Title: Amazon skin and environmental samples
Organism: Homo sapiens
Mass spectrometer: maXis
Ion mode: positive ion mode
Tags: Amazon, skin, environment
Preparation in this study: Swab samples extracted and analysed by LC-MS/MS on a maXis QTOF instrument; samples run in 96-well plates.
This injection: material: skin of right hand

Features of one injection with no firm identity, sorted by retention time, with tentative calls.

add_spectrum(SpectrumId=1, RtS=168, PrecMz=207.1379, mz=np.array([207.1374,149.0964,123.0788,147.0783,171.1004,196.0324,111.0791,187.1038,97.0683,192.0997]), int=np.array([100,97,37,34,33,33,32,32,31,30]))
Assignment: The ion is C13H19O2+. Much of the strong signal is not assigned to this ion.

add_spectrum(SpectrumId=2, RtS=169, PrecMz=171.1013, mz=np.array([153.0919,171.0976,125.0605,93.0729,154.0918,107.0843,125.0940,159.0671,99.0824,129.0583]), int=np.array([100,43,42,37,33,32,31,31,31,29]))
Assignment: Likely formula C9H14O3 ([M+H]+, ion C9H15O3+). Much of the strong signal is not assigned to this ion.

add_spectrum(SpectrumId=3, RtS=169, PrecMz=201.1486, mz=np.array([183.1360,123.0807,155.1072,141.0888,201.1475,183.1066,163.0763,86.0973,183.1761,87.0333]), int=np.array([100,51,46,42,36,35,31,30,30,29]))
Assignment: Mass differences fit C2H6O to 155.1072. Fragments with one fitting formula: 155.1072 C9H15O2+.

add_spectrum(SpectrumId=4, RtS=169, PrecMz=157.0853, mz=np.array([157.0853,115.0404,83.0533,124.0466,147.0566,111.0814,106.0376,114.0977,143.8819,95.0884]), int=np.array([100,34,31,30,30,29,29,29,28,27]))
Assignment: Ion formula probably C8H13O3+. This scan alone may not settle the call. Much of the strong signal is not assigned to this ion.

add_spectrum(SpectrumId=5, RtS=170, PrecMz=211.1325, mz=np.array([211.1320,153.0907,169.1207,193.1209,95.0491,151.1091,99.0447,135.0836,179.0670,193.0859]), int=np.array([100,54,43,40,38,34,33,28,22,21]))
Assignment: The ion is C12H19O3+.

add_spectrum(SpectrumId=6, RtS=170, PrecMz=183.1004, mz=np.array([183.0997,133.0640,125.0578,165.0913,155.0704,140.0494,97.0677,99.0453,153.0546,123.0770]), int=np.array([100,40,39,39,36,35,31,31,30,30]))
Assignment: Ion formula probably C8H16NaO3+. This scan alone may not settle the call. Much of the strong signal is not assigned to this ion.

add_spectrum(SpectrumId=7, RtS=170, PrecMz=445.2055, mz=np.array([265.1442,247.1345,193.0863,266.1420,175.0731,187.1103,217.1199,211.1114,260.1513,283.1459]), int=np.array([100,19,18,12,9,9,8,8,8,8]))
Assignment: [M+H]+ of C21H32O10; a weak lead is dihydrophaseic acid 4-O-glucoside, CC(C=CC1(O)C2(C)COC1(C)CC(OC1OC(CO)C(O)C(O)C1O)C2)=CC(=O)O or something close to it.
Chance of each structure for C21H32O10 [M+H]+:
dihydrophaseic acid 4-O-glucoside, CC(C=CC1(O)C2(C)COC1(C)CC(OC1OC(CO)C(O)C(O)C1O)C2)=CC(=O)O 0.63
something else 0.37
Assigned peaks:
265.1442 = C15H21O4+
247.1345 = C15H19O3+
211.1114 = C15H15O+
193.0863 = C11H13O3+

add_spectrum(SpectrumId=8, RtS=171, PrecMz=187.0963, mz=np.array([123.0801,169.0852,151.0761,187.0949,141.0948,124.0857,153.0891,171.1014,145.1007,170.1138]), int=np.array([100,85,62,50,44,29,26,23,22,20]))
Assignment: Mass differences fit H2O to 169.0852, 2 H2O to 151.0761, CH2O2 + H2O to 123.0801.

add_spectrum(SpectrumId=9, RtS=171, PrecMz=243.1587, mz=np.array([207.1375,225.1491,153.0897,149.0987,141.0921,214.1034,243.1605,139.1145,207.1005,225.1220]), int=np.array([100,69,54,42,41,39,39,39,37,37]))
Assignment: Ion formula probably C13H23O4+.

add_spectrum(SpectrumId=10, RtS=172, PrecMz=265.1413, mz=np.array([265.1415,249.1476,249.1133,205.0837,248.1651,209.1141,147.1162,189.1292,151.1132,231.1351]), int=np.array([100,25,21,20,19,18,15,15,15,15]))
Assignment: Ion formula probably C13H22NaO4+.

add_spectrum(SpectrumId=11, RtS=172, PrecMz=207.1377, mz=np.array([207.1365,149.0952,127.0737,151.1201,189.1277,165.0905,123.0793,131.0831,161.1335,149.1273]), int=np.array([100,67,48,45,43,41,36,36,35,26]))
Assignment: Mass differences fit H2O to 189.1277, C3H6 to 165.0905. Fragments with one fitting formula: 161.1335 C12H17+.

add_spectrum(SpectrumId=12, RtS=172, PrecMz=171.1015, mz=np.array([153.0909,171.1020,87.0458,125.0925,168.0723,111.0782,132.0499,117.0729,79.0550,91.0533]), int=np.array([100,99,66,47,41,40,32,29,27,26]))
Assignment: Likely formula C9H14O3 ([M+H]+, ion C9H15O3+).

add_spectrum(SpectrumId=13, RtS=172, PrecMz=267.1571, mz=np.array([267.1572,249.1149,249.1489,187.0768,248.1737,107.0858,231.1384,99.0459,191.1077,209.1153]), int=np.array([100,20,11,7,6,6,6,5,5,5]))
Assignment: Ion formula probably C13H24NaO4+. This scan alone may not settle the call.

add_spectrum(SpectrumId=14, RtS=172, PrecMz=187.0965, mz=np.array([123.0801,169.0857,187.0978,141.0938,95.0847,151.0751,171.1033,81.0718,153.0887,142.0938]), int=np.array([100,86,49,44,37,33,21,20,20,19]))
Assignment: Likely formula C9H14O4 ([M+H]+, ion C9H15O4+).
Assigned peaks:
187.0978 = C9H15O4+ (precursor)
169.0857 = C9H13O3+ (H2O lost)
151.0751 = C9H11O2+ (2 H2O lost)
123.0801 = C8H11O+ (CH2O2 + H2O lost)
95.0847 = C7H11+ (C2H4O4 lost)

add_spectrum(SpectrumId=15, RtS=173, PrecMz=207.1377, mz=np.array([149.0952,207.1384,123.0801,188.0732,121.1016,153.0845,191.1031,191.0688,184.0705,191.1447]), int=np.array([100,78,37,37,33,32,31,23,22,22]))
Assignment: The ion is C13H19O2+. Much of the strong signal is not assigned to this ion.

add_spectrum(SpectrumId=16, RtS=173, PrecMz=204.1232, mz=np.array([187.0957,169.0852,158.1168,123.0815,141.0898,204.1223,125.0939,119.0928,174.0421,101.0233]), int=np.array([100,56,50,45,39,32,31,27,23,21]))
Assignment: The ion is C9H18NO4+.

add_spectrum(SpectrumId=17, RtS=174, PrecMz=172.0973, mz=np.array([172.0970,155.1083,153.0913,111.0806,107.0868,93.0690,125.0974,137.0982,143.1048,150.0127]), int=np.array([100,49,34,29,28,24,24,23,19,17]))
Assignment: Likely formula C8H13NO3 ([M+H]+, ion C8H14NO3+). Much of the strong signal is not assigned to this ion.

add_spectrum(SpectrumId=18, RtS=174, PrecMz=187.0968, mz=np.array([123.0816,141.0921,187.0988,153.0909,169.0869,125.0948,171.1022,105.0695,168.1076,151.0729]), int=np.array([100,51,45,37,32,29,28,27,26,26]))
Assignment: The ion is C9H15O4+. This scan alone may not settle the call.

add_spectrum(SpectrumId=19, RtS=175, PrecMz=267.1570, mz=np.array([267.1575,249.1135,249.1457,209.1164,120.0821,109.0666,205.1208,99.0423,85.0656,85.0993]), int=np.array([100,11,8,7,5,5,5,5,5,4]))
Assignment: Mass differences fit H2O to 249.1457. Fragments with one fitting formula: 85.0656 C5H9O+.

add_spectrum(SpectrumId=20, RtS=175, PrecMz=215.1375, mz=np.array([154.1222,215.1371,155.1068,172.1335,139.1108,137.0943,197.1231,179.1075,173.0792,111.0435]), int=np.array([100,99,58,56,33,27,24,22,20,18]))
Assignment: Not annotated.

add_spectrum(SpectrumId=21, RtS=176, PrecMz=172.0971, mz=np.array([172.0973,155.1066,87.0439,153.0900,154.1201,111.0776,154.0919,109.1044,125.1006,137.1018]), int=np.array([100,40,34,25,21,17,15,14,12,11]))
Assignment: Ion formula probably C8H14NO3+. Much of the strong signal is not assigned to this ion.

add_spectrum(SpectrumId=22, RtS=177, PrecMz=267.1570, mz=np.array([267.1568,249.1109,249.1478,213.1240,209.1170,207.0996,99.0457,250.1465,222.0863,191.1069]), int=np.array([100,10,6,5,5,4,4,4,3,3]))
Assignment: The ion is C13H24NaO4+. This scan alone may not settle the call.

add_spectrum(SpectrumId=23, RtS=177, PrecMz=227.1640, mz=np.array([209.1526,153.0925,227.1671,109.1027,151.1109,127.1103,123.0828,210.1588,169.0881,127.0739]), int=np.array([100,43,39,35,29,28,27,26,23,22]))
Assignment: Mass differences fit H2O to 209.1526.

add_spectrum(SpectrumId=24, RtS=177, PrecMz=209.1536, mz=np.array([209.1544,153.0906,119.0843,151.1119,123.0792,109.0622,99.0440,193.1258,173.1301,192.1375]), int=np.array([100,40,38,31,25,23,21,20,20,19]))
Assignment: The ion is C13H21O2+.

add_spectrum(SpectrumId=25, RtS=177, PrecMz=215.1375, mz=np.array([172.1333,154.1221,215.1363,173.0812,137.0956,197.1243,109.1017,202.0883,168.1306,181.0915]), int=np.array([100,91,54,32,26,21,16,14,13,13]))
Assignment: Fragments with one fitting formula: 109.1017 C8H13+.

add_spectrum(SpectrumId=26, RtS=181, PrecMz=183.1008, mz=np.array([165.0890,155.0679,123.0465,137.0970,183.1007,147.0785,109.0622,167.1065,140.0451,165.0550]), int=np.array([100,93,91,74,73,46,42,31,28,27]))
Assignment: The ion is C10H15O3+. This scan alone may not settle the call. Much of the strong signal is not assigned to this ion.

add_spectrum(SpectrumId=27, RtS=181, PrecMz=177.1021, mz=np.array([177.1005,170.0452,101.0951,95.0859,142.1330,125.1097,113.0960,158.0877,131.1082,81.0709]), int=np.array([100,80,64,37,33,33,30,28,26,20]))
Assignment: Fragments with one fitting formula: 142.1330 C7H16N3+, 95.0859 C7H11+, 81.0709 C6H9+.

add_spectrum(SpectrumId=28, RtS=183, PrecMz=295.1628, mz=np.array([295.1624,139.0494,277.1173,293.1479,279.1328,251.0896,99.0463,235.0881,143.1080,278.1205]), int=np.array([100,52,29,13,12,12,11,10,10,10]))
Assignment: Fragments with one fitting formula: 139.0494 C6H7N2O2+.

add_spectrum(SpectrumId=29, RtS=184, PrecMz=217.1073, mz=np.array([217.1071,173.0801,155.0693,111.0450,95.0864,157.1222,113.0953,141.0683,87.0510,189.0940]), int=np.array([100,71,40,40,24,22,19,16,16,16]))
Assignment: Ion formula probably C10H17O5+.

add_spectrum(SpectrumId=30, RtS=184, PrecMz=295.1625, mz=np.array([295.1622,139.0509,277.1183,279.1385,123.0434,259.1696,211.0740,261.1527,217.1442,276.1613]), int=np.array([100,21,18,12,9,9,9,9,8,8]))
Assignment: No confident match or formula.

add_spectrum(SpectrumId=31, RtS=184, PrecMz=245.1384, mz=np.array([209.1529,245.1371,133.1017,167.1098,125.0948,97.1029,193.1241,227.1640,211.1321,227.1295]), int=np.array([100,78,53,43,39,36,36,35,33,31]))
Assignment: Ion formula probably C12H21O5+. This scan alone may not settle the call. Much of the strong signal is not assigned to this ion.

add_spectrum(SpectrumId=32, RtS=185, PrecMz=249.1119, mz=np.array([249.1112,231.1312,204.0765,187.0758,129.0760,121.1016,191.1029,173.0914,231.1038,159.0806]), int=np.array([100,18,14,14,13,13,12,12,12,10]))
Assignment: Ion formula probably C14H17O4+.

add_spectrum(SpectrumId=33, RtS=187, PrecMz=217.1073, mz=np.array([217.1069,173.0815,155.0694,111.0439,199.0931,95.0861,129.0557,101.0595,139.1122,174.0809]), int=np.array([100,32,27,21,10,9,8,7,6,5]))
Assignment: Ion formula probably C10H17O5+.
Assigned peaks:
217.1069 = C10H17O5+ (precursor)
173.0815 = C8H13O4+ (C2H4O lost)
155.0694 = C8H11O3+ (C2H6O2 lost)
139.1122 = C9H15O+ (CH2O4 lost)
129.0557 = C6H9O3+ (C4H8O2 lost)
111.0439 = C6H7O2+
101.0595 = C5H9O2+
95.0861 = C7H11+

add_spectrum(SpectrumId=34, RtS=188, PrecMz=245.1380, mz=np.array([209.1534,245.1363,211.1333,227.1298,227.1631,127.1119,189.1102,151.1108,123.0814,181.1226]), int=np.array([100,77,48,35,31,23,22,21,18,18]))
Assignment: Mass differences fit CH2O2 + H2O to 181.1226. Fragments with one fitting formula: 123.0814 C8H11O+.
